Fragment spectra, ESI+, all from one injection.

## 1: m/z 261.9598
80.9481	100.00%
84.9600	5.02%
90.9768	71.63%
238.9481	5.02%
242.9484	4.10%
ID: Likely inorganic or metal-containing ion. tR 14 s.

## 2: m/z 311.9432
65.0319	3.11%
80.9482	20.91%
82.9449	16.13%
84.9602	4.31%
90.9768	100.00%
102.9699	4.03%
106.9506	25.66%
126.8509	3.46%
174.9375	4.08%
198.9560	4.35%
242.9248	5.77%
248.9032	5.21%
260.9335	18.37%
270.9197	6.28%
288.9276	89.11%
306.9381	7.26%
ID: Likely inorganic or metal-containing ion. tR 14 s.

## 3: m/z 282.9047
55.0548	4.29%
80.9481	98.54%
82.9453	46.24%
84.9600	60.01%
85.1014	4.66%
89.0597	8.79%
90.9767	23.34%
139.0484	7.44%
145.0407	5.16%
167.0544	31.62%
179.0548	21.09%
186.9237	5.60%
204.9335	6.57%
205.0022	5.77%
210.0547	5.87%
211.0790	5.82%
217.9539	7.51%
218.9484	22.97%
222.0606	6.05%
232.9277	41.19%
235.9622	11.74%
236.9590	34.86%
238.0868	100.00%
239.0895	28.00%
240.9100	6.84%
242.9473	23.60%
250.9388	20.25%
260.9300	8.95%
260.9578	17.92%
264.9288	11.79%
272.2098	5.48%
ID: Likely inorganic or metal-containing ion. tR 15 s.
